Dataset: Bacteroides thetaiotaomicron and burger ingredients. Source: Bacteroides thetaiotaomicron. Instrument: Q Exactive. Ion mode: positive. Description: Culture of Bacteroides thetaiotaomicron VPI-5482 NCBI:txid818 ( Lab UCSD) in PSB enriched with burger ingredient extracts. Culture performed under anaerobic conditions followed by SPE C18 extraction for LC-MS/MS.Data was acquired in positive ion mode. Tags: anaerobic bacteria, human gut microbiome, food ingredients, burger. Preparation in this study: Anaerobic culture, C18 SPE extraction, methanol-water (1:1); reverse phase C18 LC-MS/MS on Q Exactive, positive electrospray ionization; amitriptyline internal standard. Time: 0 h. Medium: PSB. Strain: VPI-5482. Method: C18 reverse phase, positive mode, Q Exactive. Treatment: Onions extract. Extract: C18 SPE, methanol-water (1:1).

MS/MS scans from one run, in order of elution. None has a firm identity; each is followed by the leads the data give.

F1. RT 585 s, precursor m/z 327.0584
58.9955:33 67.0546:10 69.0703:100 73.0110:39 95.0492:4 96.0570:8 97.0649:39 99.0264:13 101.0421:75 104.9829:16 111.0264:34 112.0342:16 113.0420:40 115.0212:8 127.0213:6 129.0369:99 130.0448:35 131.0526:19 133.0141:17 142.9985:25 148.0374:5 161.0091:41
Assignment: Low-mass fragments fit 97.0649 C6H9O+, 69.0703 C5H9+, 67.0546 C5H7+.

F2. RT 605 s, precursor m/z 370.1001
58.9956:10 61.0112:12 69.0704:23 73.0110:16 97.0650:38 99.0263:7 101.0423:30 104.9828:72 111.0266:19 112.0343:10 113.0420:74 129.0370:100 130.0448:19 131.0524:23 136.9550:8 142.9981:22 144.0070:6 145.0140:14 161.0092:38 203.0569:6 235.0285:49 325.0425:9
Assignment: Low-mass fragments fit 142.9981 C5H3O5+, 97.0650 C6H9O+, 69.0704 C5H9+.

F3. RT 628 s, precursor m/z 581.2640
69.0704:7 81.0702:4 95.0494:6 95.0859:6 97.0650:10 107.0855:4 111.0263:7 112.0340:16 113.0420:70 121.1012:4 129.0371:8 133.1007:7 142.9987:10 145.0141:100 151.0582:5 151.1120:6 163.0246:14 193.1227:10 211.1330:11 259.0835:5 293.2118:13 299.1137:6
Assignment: Low-mass fragments fit 151.1120 C10H15O+, 97.0650 C6H9O+, 95.0859 C7H11+, 95.0494 C6H7O+, 69.0704 C5H9+.

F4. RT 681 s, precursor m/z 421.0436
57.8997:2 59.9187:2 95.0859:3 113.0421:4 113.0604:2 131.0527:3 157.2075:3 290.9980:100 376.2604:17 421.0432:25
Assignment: Formula candidates: C15H17O12S+ 0.80. The first would be C15H16O12S as [M+H]+.

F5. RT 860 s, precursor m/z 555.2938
50.9208:3 57.0705:19[C4H9+] 67.0549:4 69.0704:7[C5H9+] 71.0860:14[C5H11+] 79.9821:3 81.0337:5[C5H5O+] 81.0701:10[C6H9+] 83.0856:7[C6H11+] 85.1014:10[C6H13+] 95.0857:11[C7H11+] 97.1015:5[C7H13+] 98.9842:23[H4O4P+] 109.0287:4[C6H5O2+] 109.1012:8[C8H13+] 123.1171:5[C9H15+] 155.0106:100[C3H8O5P+] 211.9485:3 239.2385:4 313.2746:77[C19H37O3+] 317.0622:7 448.7160:3
Assignment: Likely the lipid LPI 16:0 (C25H49O12P, [M+H-H2O]+). Confidence 0.83.
